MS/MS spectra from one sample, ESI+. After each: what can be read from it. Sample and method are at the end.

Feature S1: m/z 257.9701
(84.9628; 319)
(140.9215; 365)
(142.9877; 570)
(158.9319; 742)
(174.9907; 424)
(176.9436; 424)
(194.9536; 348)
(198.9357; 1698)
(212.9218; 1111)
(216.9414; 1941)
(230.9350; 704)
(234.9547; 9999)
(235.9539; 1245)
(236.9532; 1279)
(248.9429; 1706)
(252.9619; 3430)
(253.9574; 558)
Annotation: Likely inorganic or metal-containing ion. (p = 0.80). Elutes at 0.0 min.

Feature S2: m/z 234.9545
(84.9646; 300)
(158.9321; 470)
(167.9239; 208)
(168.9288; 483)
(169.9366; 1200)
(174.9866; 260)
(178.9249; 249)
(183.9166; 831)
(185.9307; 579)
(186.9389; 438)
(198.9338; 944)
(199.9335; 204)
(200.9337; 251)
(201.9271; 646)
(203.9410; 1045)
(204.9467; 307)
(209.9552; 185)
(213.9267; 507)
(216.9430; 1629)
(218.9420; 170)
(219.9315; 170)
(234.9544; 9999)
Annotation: Likely inorganic or metal-containing ion. (p = 0.80). Elutes at 0.0 min.

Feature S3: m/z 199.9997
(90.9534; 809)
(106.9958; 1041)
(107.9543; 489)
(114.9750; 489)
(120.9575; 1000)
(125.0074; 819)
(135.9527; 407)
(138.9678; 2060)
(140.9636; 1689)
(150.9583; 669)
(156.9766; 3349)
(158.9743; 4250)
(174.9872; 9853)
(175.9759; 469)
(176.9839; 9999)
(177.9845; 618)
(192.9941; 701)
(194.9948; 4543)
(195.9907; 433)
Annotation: Likely inorganic or metal-containing ion. (p = 0.80). Elutes at 0.1 min.

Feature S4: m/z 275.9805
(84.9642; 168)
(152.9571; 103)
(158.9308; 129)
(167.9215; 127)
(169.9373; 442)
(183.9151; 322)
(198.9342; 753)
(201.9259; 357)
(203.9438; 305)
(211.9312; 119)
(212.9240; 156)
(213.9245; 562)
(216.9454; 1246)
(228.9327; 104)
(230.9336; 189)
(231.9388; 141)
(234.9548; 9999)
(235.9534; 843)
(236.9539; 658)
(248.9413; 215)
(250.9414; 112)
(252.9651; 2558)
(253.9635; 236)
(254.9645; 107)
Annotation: Likely inorganic or metal-containing ion. (p = 0.80). Elutes at 0.1 min.

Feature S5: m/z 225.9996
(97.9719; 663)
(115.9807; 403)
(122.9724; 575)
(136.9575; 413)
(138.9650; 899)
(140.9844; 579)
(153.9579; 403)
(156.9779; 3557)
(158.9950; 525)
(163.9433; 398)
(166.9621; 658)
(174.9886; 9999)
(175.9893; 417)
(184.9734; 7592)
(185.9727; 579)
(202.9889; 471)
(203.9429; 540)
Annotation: Likely inorganic or metal-containing ion. (p = 0.80). Elutes at 0.1 min.

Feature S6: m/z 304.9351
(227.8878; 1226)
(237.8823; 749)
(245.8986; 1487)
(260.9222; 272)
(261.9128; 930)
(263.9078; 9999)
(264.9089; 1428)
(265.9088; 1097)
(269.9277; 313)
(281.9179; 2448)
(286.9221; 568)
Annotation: Likely inorganic or metal-containing ion. (p = 0.80). Elutes at 0.1 min.

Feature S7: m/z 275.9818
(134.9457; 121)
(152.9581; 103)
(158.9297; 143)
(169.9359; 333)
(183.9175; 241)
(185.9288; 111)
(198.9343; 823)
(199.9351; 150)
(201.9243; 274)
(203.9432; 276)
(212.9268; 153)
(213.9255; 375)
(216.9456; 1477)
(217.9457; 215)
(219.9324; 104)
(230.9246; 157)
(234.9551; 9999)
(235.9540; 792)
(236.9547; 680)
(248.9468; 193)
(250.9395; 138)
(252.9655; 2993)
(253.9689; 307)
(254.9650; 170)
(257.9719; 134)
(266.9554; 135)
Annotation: Likely inorganic or metal-containing ion. (p = 0.80). Elutes at 0.1 min.

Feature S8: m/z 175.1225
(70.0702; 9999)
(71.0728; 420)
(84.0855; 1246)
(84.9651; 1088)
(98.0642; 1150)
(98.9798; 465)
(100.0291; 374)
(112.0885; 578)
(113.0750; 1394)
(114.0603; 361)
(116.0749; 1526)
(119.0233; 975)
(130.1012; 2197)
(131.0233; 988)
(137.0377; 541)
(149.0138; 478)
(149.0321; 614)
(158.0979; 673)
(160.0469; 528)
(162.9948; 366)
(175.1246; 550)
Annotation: Mass differences fit CH3NO to 130.1012. Elutes at 0.3 min.

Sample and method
Organism or sample type: Mus musculus
MS platform: impact
Study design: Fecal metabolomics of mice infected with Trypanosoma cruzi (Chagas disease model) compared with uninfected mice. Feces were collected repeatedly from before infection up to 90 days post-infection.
Treatment: Trypanosoma cruzi infection (CL+Luc)
Material: feces
Time: day 10 post-infection
Latitude and longitude as deposited: 32.84 N, 117.26 W
Health: Chagas disease (infected)
Method: LC-MS C18 positive ESI, maXis Impact
Infection phase: post
Extract: 50% methanol
